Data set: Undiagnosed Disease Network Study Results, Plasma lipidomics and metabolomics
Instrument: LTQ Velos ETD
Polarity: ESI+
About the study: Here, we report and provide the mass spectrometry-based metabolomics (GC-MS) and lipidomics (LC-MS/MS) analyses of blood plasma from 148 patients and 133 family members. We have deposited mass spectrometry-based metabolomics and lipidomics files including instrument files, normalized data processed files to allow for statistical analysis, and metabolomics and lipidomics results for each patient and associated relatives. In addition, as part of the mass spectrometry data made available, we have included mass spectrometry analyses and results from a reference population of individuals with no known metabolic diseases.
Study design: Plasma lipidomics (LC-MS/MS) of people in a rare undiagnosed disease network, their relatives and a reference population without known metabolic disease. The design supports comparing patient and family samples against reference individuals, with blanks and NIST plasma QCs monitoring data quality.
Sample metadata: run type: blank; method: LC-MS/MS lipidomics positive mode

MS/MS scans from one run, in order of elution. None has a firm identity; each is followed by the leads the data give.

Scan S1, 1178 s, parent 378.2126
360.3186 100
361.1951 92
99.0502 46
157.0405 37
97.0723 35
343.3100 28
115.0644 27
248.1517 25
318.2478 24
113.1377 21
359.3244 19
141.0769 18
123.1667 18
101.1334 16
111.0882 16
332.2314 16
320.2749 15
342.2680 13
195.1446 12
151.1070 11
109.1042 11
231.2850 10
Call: Ion formula probably C17H32NO8+. This scan alone may not settle the call.

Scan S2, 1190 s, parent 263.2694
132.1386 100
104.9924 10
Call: Ion formula probably C14H35N2O2+. (p = 0.74)

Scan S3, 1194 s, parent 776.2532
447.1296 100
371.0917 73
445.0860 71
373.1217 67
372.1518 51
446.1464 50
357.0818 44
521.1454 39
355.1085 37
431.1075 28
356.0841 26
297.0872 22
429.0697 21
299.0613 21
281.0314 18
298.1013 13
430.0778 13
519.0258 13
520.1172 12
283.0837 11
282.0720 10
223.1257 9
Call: Reads as siloxane background ion. This scan alone may not settle the call. (p = 0.93)

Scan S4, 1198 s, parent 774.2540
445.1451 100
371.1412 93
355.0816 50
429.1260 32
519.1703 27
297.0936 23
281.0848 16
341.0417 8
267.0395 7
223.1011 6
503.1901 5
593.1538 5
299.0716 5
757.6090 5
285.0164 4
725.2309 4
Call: Reads as siloxane background ion. This scan alone may not settle the call. (p = 0.93)

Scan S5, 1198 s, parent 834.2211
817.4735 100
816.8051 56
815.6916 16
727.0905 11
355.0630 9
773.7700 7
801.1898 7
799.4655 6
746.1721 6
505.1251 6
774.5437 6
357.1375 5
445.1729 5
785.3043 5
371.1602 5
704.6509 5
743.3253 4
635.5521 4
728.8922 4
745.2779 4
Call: Reads as siloxane background ion. This scan alone may not settle the call. (p = 0.93)

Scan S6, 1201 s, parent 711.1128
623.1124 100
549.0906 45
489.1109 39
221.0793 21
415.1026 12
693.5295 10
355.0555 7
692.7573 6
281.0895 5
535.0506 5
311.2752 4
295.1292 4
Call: Reads as siloxane background ion. This scan alone may not settle the call. (p = 0.93)

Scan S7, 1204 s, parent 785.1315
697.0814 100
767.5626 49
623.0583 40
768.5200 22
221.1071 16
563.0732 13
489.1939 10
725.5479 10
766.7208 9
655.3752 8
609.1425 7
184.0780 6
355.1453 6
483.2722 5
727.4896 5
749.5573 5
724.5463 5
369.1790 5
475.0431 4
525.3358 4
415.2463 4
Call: Reads as siloxane background ion. This scan alone may not settle the call. (p = 0.93)

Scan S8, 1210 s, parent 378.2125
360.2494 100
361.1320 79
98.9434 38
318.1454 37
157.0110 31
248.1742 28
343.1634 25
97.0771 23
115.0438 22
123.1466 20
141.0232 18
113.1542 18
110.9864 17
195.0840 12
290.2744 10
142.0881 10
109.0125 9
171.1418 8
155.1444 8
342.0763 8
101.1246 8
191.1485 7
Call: Ion formula probably C17H32NO8+. This scan alone may not settle the call.

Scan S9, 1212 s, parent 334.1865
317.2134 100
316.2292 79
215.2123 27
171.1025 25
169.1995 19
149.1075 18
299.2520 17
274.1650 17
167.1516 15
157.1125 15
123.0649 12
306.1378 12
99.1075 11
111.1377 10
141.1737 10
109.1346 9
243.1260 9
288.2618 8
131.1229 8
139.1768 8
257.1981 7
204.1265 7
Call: Precursor loses C2H4O2 to 274.1650. Fragments with one fitting formula: 149.1075 C9H13N2+. No confident formula. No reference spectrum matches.

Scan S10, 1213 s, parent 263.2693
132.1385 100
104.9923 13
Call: Ion formula probably C14H35N2O2+. (p = 0.74)

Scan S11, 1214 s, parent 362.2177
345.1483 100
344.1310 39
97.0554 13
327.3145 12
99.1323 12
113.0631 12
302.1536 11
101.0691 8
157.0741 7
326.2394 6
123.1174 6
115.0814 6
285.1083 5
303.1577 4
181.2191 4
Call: Composition C17H32NO7+; not identified further. This scan alone may not settle the call.

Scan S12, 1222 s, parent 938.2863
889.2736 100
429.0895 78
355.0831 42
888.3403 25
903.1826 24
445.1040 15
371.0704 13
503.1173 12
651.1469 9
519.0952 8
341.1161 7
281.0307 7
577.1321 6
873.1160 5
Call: Reads as siloxane background ion. This scan alone may not settle the call. (p = 0.93)

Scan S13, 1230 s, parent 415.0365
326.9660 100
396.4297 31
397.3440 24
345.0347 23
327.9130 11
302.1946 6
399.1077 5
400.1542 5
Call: Reads as inorganic or metal-containing ion. This scan alone may not settle the call. (p = 0.78)

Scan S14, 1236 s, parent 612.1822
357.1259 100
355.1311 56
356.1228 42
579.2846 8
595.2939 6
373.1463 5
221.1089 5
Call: Reads as siloxane background ion. This scan alone may not settle the call. (p = 0.93)

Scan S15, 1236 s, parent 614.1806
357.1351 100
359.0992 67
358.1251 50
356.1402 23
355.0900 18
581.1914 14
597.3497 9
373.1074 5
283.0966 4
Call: Ranked ion formulas (unconfirmed): C29H32N3O10S+ 0.09. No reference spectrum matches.

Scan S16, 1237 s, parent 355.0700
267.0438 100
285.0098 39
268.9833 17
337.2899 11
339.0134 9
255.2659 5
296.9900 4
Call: Reads as siloxane background ion. This scan alone may not settle the call. (p = 0.93)

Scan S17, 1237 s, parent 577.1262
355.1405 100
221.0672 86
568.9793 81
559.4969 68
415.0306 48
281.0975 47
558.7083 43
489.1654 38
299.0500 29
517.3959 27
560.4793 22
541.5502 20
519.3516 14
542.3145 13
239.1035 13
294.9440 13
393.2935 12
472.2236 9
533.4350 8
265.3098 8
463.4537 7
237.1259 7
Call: Reads as siloxane background ion. This scan alone may not settle the call. (p = 0.93)

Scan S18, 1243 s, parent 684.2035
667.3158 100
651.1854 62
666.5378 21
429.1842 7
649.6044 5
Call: Reads as siloxane background ion. This scan alone may not settle the call. (p = 0.93)

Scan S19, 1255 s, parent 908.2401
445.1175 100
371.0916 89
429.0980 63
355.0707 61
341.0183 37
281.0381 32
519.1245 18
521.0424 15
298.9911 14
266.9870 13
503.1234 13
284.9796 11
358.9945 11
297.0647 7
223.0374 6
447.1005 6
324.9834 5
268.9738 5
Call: Reads as siloxane background ion. This scan alone may not settle the call. (p = 0.93)

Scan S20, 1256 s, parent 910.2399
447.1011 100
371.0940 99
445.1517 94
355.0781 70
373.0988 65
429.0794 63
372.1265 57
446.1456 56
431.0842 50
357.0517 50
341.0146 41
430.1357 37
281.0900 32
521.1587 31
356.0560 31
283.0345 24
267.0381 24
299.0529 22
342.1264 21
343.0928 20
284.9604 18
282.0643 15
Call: Reads as siloxane background ion. This scan alone may not settle the call. (p = 0.93)

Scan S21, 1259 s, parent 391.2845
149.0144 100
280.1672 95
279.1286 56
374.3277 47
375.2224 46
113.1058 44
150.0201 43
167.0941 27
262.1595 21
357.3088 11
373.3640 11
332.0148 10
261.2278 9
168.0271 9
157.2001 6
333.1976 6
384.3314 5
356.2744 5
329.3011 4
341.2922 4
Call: Ion formula probably C24H39O4+. This scan alone may not settle the call. Much of the strong signal is not assigned to this ion.

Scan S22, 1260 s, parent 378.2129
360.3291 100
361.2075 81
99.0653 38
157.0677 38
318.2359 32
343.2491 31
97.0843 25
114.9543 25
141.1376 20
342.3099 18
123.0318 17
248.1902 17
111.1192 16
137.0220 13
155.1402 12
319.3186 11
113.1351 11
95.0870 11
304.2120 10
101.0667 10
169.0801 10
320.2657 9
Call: Precursor loses C2H2O3 to 304.2120. Ion formula probably C17H32NO8+. This scan alone may not settle the call.
